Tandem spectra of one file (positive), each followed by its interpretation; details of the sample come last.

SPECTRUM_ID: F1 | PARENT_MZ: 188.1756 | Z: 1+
(72.0814, 100) [C4H10N+]
(100.0760, 76) [C5H10NO+ loss of C4H12N2]
(171.1490, 34) [C9H19N2O+ loss of NH3]
(188.1756, 28) [C9H22N3O+ (precursor)]
(84.0813, 20) [C5H10N+]
(117.1024, 14) [C5H13N2O+ loss of C4H9N]
(130.0863, 13)
(147.0249, 13)
(130.0974, 12) [C5H12N3O+ loss of C4H10]
(84.0449, 10) [C4H6NO+]
Interpretation: Likely N1-Acetylspermidine, CC(=O)NCCCNCCCCN (C9H21N3O, [M+H]+). Class: Carboximidic acids and derivatives. (p = 0.76). RT = 14 s.
Chance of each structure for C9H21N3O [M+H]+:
- 0.76 N1-Acetylspermidine, CC(=O)NCCCNCCCCN
- 0.03 N8-Acetylspermidine, CC(=O)NCCCCNCCCN
- 0.21 something else

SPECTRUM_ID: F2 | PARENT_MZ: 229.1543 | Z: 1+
(229.1543, 100) [C11H21N2O3+ (precursor)]
(142.0861, 14) [C7H12NO2+ loss of C4H9NO]
(70.0657, 8) [C4H8N+]
(113.9638, 5)
(60.0815, 4) [C3H10N+]
(124.0757, 1) [C7H10NO+]
(58.0659, 1) [C3H8N+]
(116.9636, 1)
(143.0895, 1)
(127.0325, 1)
Interpretation: [M]+ of C11H21N2O3; best candidate, uncertain: Tmap, CC(C(=O)N1CCCC1C(=O)[O-])[N+](C)(C)C. Class: Carboxylic acids and derivatives. (p = 0.68). RT = 17 s.
Chance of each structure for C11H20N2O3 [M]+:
- 0.68 Tmap, CC(C(=O)N1CCCC1C(=O)[O-])[N+](C)(C)C
- 0.32 something else

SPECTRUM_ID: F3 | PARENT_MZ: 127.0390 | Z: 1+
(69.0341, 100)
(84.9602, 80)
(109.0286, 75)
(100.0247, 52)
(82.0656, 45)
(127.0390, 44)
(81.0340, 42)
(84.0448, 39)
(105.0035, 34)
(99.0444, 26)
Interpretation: The ion is C6H7O3+. This scan alone may not settle the call. Much of the strong signal is not assigned to this ion. RT = 19 s

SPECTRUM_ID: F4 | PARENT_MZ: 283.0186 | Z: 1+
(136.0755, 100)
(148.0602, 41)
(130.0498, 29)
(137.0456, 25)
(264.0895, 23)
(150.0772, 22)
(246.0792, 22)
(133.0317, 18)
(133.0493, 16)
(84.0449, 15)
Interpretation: The ion is C6H13NaO9P+. This scan alone may not settle the call. Much of the strong signal is not assigned to this ion. RT = 19 s

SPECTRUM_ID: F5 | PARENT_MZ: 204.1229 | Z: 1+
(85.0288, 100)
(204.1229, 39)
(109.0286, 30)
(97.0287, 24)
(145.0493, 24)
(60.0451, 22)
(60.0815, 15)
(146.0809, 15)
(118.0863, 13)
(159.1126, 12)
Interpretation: Neutral losses: C3H9N to 145.0493. Ranked ion formulas (unconfirmed): C9H18NO4+, score 0.61. Under C9H18NO4+: main product ions: 146.0809 C6H12NO3+, 145.0493 C6H9O4+, 118.0863 C5H12NO2+, 109.0286 C6H5O2+, 97.0287 C5H5O2+, 85.0288 C4H5O2+, 60.0815 C3H10N+, 60.0451 C2H6NO+. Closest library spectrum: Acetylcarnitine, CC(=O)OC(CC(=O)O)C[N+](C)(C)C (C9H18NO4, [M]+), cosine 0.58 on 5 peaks; too weak to name it. RT = 19 s

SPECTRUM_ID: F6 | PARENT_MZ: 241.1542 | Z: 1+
(241.1543, 100) [C12H21N2O3+ (precursor)]
(196.0966, 7) [C10H14NO3+ loss of C2H7N]
(98.9845, 3)
(109.0286, 3) [C6H5O2+]
(127.0389, 2) [C6H7O3+]
(58.0658, 2) [C3H8N+]
(97.0287, 2) [C5H5O2+]
(84.0812, 2) [C5H10N+]
(128.1069, 1) [C7H14NO+]
(99.0444, 1) [C5H7O2+]
Interpretation: Tentative composition C12H21N2O3+. This scan alone may not settle the call. (p = 0.83). RT = 20 s

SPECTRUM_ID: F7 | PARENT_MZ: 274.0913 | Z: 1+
(230.1383, 100)
(258.1332, 96)
(86.0968, 88) [C5H12N+]
(211.1074, 55)
(130.0498, 45) [C5H8NO3+]
(88.0397, 40) [C3H6NO2+]
(109.0650, 39) [C7H9O+]
(193.0971, 36)
(132.1018, 35)
(97.0288, 33) [C5H5O2+]
Interpretation: Tentative composition C11H16NO7+. This scan alone may not settle the call. (p = 0.80). RT = 21 s.
Chance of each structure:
- 0.23 5-N-Acetyl-2-deoxy-2,3-didehydro-neuraminic acid, CC(=O)NC1C(O)C=C(C(=O)O)OC1C(O)C(O)CO as [M+H-H2O]+
- 0.18 N-acetylneuraminate, CC(=O)NC1C(O)CC(O)(C(=O)O)OC1C(O)C(O)CO as [M+H-2H2O]+
- 0.59 something else

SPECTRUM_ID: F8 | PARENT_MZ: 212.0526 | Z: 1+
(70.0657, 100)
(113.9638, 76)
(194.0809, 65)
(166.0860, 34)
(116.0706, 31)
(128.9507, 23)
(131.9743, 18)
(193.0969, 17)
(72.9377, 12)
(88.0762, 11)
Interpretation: Tentative composition C7H11NNaO5+. Much of the strong signal is not assigned to this ion. RT = 21 s

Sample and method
Species: Homo sapiens
Acquired on: Q Exactive
Study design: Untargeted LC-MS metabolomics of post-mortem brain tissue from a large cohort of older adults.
Material: brain tissue
Project: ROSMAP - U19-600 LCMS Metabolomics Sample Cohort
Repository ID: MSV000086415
